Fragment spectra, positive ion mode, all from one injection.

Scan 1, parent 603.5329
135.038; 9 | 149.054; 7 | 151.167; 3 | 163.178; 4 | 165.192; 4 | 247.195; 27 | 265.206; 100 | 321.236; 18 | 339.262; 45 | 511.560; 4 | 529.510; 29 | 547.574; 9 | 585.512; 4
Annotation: Composition C39H71O4+; not identified further. A better scan would help confirm this. Some main peaks are unassigned, so the spectrum may be mixed. tR 23.4 min.

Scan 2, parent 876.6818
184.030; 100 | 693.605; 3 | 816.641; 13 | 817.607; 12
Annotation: Likely the lipid PC O-44:6 (C52H94NO7P, [M+H]+). A better scan would help confirm this. (p = 0.75). tR 23.4 min.
Fragment ions: 816.641: C50H89O6P+• | 817.607: C49H86O7P+ (loss of C3H9N)

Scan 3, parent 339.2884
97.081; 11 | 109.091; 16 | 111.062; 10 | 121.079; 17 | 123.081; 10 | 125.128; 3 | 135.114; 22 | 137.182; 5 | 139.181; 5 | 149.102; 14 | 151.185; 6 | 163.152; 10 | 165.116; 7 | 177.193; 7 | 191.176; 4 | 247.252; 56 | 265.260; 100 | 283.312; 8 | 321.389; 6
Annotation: Best ion formula, uncertain: C21H39O3+. A better scan would help confirm this. Some main peaks are unassigned, so the spectrum may be mixed. tR 23.4 min.

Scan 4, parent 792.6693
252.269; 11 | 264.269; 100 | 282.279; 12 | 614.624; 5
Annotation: Likely the lipid HexCer 42:2;O2 (C48H91NO8, [M+H-H2O]+). (p = 0.82). tR 23.5 min.
Fragment ions: 252.269: C17H34N+ | 264.269: C18H34N+ | 282.279: C18H36NO+ | 614.624: C42H80NO+ (loss of C6H10O6)

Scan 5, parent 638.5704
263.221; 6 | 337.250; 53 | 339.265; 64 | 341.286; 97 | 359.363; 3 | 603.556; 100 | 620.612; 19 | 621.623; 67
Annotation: Composition C39H76NO5+; not identified further. A better scan would help confirm this. tR 23.5 min.

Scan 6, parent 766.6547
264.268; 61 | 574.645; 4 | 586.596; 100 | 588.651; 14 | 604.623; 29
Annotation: Composition C46H88NO7+; not identified further. A better scan would help confirm this. tR 23.6 min.

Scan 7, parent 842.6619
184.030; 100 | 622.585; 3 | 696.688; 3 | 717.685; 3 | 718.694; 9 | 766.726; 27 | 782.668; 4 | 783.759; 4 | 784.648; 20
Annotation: Composition C48H93NO8P+; not identified further. A better scan would help confirm this. (p = 0.91). tR 23.6 min.

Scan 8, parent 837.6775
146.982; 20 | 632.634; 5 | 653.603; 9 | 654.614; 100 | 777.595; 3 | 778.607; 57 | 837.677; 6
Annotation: Likely the lipid SM 42:1;O2 (C47H95N2O6P, [M+Na]+). (p = 0.87). tR 23.6 min.
Fragment ions: 146.982: C2H5NaO4P+ | 654.614: C42H81NNaO2+ (loss of C5H14NO4P) | 778.607: C44H86NNaO6P+ (loss of C3H9N) | 837.677: C47H95N2NaO6P+ (precursor)

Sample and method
Organism or sample type: Homo sapiens
Mass spectrometer: LTQ Velos ETD
Study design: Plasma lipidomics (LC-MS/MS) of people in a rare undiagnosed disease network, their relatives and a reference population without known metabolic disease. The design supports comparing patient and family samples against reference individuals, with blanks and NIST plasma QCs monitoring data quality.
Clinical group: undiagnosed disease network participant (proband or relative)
Method: LC-MS/MS lipidomics positive mode
Material: blood plasma
Title: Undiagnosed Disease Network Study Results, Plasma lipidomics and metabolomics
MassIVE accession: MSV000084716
